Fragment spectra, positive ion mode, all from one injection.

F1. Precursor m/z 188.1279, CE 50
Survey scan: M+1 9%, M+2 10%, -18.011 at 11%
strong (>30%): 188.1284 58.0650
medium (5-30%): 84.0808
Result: Likely formula C9H17NO3 ([M+H]+, ion C9H18NO3+). It comes off at 7.2 min.
Peak assignments: 58.0650 C3H8N+ (loss of C6H10O3) | 84.0808 C5H10N+ (loss of C4H8O3) | 188.1284 C9H18NO3+ precursor

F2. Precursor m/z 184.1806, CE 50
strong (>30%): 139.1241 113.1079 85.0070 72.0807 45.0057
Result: Likely formula C10H21N3 ([M+H]+, ion C10H22N3+). The spectrum may be mixed. It comes off at 7.2 min.
Peak assignments: 72.0807 C4H10N+ (loss of C6H12N2) | 113.1079 C6H13N2+ (loss of C4H9N)

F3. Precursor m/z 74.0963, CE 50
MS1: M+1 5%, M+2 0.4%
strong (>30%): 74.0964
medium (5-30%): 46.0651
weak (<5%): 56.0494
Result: Composition C4H12N+; not identified further. Class: Organonitrogen compounds. Possibly formed in the source. It comes off at 7.1 min.
Peak assignments: 46.0651 C2H8N+ (loss of C2H4) | 74.0964 C4H12N+ precursor

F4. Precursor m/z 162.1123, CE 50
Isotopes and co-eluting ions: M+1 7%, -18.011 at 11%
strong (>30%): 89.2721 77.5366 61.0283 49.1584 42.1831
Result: Composition C7H16NO3+; not identified further. A better scan would help confirm this. Some main peaks are unassigned, so the spectrum may be mixed. It comes off at 7.2 min.

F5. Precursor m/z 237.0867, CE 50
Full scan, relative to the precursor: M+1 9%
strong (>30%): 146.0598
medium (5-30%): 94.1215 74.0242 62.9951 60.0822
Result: Ion formula probably C11H13N2O4+. It comes off at 7.1 min.
Peak assignments: 74.0242 C2H4NO2+ (loss of C9H9NO2) | 146.0598 C9H8NO+ (loss of C2H5NO3)
Possible structures for C11H12N2O4 [M+H]+ (probability): Formylkynurenine, NC(CC(=O)c1ccccc1NC=O)C(=O)O 37% | other 63%

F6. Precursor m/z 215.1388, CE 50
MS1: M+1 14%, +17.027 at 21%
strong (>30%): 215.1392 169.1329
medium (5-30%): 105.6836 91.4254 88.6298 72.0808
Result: Composition C10H19N2O3+; not identified further. It comes off at 7.2 min.

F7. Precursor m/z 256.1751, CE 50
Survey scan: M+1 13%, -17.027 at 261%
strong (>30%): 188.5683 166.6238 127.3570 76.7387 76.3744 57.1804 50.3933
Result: Ion formula probably C10H26NO6+. Another ion of the same compound would help confirm this. Some main peaks are unassigned, so the spectrum may be mixed. It comes off at 7.1 min.

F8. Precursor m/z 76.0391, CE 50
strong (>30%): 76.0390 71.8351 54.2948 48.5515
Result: Ion formula probably C2H6NO2+. A better scan would help confirm this. Some main peaks are unassigned, so the spectrum may be mixed. It comes off at 7.1 min.

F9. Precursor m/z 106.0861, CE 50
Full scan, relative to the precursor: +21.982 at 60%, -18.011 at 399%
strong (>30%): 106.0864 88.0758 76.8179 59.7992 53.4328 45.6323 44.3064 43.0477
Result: Composition C4H12NO2+; not identified further. A better scan would help confirm this. Some main peaks are unassigned, so the spectrum may be mixed. It comes off at 7.2 min.

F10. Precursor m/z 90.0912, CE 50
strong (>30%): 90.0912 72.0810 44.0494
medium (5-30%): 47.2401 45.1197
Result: Likely formula C4H11NO ([M+H]+, ion C4H12NO+). Class: Organonitrogen compounds. The spectrum may be mixed. It comes off at 7.1 min.
Peak assignments: 44.0494 C2H6N+ (loss of C2H6O) | 72.0810 C4H10N+ (loss of H2O) | 90.0912 C4H12NO+ precursor
Possible structures for C4H11NO [M+H]+ (probability): 2-(ethylamino)ethanol, CCNCCO 27% | Dimethylethanolamine, CN(C)CCO 25% | 3-(methylamino)propan-1-ol, CNCCCO 5% | other 43%

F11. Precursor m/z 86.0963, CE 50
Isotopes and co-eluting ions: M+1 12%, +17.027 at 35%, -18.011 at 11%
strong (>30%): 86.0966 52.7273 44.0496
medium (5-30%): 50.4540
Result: Composition C5H12N+; not identified further. A better scan would help confirm this. It comes off at 7.1 min.

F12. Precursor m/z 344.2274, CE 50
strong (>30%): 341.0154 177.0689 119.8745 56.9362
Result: Ion formula probably C14H34NO8+. A better scan would help confirm this. Some main peaks are unassigned, so the spectrum may be mixed. It comes off at 7.2 min.

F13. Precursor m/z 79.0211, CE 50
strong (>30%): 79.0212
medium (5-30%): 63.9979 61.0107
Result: Best structure, with high confidence: Dimethyl sulfoxide, C[S+](C)[O-] (C2H6OS, [M+H]+). It comes off at 7.2 min.
Peak assignments: 61.0107 C2H5S+ (loss of H2O) | 79.0212 C2H7OS+ precursor
Possible structures for C2H6OS [M+H]+ (probability): Dimethyl sulfoxide, C[S+](C)[O-] 90% | other 10%

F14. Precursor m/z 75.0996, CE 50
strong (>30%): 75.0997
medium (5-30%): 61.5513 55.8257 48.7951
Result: Composition C4H12N+; not identified further. The selected precursor is its M+1 isotope peak. It comes off at 7.2 min.

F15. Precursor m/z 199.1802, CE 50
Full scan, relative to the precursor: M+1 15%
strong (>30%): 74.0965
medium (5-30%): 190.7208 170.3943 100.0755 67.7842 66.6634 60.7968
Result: Likely formula C11H22N2O ([M+H]+, ion C11H23N2O+). Class: Organic carbonic acids and derivatives. It comes off at 7.2 min.
Peak assignments: 74.0965 C4H12N+ (loss of C7H11NO) | 100.0755 C5H10NO+ (loss of C6H13N)
Possible structures for C11H22N2O [M+H]+ (probability): 3-cyclohexyl-1,1-diethylurea, CCN(CC)C(=O)NC1CCCCC1 22% | other 78%

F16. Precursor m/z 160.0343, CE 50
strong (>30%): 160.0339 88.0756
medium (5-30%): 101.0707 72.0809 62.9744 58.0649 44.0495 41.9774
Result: Formula: undetermined. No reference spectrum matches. The spectrum may be mixed. It comes off at 7.1 min.

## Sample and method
Sample origin: Homo sapiens (uninfected)
Instrument: Thermo Orbitrap Exploris 240
Sample metadata: material: red blood cells; health: uninfected; time: 12 h; dose: 41 µM; chromatography: HILIC; Atlantis Premier BEH Z-HILIC (100 x 2.1mm, 1.7um)
Study: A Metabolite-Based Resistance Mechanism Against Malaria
